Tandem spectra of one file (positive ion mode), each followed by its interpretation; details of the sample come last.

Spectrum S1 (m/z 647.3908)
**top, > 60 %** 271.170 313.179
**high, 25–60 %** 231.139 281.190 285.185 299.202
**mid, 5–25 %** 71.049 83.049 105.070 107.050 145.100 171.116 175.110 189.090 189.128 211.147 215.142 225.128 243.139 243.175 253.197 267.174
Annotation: Fragments with one fitting formula: 171.116 C13H15+, 145.100 C11H13+, 105.070 C8H9+, 83.049 C5H7O+, 71.049 C4H7O+. RT = 10.4 min

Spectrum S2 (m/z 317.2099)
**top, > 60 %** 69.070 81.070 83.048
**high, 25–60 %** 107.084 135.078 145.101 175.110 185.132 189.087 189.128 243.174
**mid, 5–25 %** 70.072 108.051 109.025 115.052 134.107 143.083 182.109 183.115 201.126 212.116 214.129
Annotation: Likely formula C20H28O3 ([M+H]+, ion C20H29O3+). RT = 10.5 min

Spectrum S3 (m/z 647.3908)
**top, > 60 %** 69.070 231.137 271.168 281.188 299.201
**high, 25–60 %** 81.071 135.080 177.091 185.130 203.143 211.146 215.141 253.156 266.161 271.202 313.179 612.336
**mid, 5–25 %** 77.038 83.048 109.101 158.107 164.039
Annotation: Fragments with one fitting formula: 135.080 C9H11O+, 109.101 C8H13+, 81.071 C6H9+, 77.038 C6H5+, 69.070 C5H9+. RT = 10.5 min

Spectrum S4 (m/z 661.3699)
**top, > 60 %** 285.185 [C19H25O2+] 295.171 313.180 [C20H25O3+]
**high, 25–60 %** 109.100 [C8H13+] 122.109 123.042 123.114 163.110 199.148 [C15H19+] 203.067 215.106 [C14H15O2+] 225.129 227.141 237.125 239.180 [C18H23+] 241.084 247.134 [C15H19O3+] 257.153 [C17H21O2+] 267.173 293.149 311.164 [C20H23O3+] 312.167
Annotation: Tentative composition C40H53O8+. Another ion of the same compound would help confirm this. Confidence 0.78. RT = 10.6 min

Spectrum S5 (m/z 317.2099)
**top, > 60 %** 67.055 [C5H7+] 69.071 [C5H9+] 93.071 107.085 [C8H11+] 160.090 197.131
**high, 25–60 %** 53.040 [C4H5+] 57.070 [C4H9+] 77.038 [C6H5+] 83.049 [C5H7O+] 91.053 95.085 [C7H11+] 109.101 [C8H13+] 123.119 135.080 [C9H11O+] 145.102 [C11H13+] 155.086 [C12H11+] 189.122 201.090 203.142 211.147 219.133
Annotation: Likely formula C20H28O3 ([M+H]+, ion C20H29O3+). Confidence 0.77. RT = 10.5 min

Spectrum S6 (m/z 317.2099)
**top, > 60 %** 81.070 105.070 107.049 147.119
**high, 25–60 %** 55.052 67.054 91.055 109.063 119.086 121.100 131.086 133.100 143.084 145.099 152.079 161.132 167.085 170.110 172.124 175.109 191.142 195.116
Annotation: Composition C20H29O3+; not identified further. RT = 10.5 min

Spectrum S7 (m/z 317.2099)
**top, > 60 %** 69.070 [C5H9+] 77.039 [C6H5+] 79.054 [C6H7+] 107.051 119.086 [C9H11+]
**high, 25–60 %** 55.053 [C4H7+] 59.050 [C3H7O+] 95.086 [C7H11+] 97.064 105.070 [C8H9+] 107.086 [C8H11+] 123.080 [C8H11O+] 135.042 143.087 156.094 [C12H12+•] 157.103 163.111 [C11H15O+] 175.111 197.132 [C15H17+] 211.147 212.121 231.136
Annotation: Likely formula C20H28O3 ([M+H]+, ion C20H29O3+). Confidence 0.72. RT = 10.4 min

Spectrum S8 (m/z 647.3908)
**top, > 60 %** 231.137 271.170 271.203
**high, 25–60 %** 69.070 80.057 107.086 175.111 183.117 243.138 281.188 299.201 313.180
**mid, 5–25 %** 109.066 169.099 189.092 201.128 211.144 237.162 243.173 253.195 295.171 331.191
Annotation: Fragments with one fitting formula: 107.086 C8H11+, 69.070 C5H9+. RT = 10.4 min

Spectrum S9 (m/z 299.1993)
**top, > 60 %** 81.069 [C6H9+] 91.053 93.069 [C7H9+] 95.085 [C7H11+] 105.069 107.086 [C8H11+] 119.086 [C9H11+] 155.086 [C12H11+] 168.094 [C13H12+•] 195.115 239.144 [C17H19O+]
**high, 25–60 %** 83.049 [C5H7O+] 109.101 [C8H13+] 116.063 125.060 [C7H9O2+] 128.060 143.086 [C11H11+] 161.097 [C11H13O+] 169.100 170.107 175.112 [C12H15O+] 225.130
Annotation: Composition C20H27O2+; not identified further. Confidence 1.00. RT = 10.4 min

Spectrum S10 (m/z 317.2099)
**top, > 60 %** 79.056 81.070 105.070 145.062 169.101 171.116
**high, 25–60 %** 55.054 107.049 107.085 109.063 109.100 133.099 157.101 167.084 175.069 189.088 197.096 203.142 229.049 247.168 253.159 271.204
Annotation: Composition C20H29O3+; not identified further. RT = 10.4 min

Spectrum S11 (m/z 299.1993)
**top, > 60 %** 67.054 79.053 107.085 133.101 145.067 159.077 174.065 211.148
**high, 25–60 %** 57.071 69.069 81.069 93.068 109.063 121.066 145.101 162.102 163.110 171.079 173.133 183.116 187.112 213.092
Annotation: Composition C20H27O2+; not identified further. RT = 10.6 min

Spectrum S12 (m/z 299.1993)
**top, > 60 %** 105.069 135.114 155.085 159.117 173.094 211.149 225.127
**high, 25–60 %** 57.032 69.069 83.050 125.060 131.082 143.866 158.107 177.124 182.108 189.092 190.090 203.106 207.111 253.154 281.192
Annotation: Composition C20H27O2+; not identified further. RT = 10.5 min

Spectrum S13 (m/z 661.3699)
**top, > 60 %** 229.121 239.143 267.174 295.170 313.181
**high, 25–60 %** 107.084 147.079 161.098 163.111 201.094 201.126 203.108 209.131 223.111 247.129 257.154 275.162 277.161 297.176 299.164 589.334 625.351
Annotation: Tentative composition C40H53O8+. Another ion of the same compound would help confirm this. RT = 10.5 min

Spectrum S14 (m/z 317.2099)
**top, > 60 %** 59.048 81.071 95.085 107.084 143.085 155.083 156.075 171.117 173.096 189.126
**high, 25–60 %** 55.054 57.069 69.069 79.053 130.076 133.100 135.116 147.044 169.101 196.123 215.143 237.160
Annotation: Likely formula C20H28O3 ([M+H]+, ion C20H29O3+). RT = 10.5 min

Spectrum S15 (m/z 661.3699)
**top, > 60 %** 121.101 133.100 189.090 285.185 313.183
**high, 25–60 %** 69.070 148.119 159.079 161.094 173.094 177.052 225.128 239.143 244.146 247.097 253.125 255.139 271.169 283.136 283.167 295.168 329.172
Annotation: Tentative composition C40H53O8+. Another ion of the same compound would help confirm this. RT = 10.6 min

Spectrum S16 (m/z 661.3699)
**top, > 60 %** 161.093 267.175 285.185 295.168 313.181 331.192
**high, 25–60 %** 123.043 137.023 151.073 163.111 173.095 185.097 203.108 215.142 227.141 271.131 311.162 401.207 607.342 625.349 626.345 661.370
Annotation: Tentative composition C40H53O8+. Another ion of the same compound would help confirm this. RT = 10.6 min

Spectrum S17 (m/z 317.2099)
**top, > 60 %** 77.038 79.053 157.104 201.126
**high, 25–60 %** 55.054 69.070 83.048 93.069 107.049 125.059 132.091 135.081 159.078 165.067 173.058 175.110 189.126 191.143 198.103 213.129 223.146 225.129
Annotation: Composition C20H29O3+; not identified further. RT = 10.6 min

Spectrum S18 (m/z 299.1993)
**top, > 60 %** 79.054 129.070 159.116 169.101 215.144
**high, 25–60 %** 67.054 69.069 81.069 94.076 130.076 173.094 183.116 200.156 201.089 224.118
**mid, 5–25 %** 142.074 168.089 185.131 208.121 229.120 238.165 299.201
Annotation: Composition C20H27O2+; not identified further. RT = 10.5 min

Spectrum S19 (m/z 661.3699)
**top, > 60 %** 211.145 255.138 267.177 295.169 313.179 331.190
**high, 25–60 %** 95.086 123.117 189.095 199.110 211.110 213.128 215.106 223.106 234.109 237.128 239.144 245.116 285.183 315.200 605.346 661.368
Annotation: The ion at 331.190 would be the monomer if this is a proton-bound dimer. Fragments with one fitting formula: 123.117 C9H15+, 95.086 C7H11+. RT = 10.5 min

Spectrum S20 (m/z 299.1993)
**top, > 60 %** 81.072 174.069 225.128 [C16H17O+]
**high, 25–60 %** 55.055 [C4H7+] 69.033 [C4H5O+] 69.070 [C5H9+] 91.054 [C7H7+] 109.063 119.086 [C9H11+] 131.086 [C10H11+] 133.101 [C10H13+] 135.082 157.100 [C12H13+] 159.116 [C12H15+] 173.095 197.097 [C14H13O+] 197.132 [C15H17+] 201.165 [C15H21+] 203.107 [C13H15O2+] 209.131 211.147 233.133 [C18H17+]
Annotation: Tentative composition C20H27O2+. Confidence 0.85. RT = 10.5 min

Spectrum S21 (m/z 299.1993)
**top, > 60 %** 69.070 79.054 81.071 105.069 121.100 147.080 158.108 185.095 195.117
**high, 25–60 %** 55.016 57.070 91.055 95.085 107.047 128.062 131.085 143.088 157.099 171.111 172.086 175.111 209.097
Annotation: Composition C20H27O2+; not identified further. RT = 10.5 min

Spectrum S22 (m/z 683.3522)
**top, > 60 %** 683.356 [C40H52NaO8+ precursor]
**mid, 5–25 %** 353.173 665.340
**low, ≤ 5 %** 110.105 123.116 [C9H15+] 151.038 192.143 275.201 [C18H27O2+] 305.943 309.147 [C18H22NaO3+] 312.157 322.118 [C18H19NaO4+•] 383.142 387.193 [C24H28NaO3+] 390.254 435.737 440.244 539.235 619.338 [C39H48NaO5+] 637.345 639.364 [C39H52NaO6+] 679.097
Annotation: Tentative composition C40H52NaO8+. Confidence 0.59. RT = 10.5 min

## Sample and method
Organism: Sandwithia guyanensis
Instrument: 6520 Quadrupole Time-of-Flight LC/MS
Preparation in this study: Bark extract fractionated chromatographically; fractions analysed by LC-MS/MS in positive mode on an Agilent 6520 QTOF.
Fraction: F14
Material: bark
Dataset: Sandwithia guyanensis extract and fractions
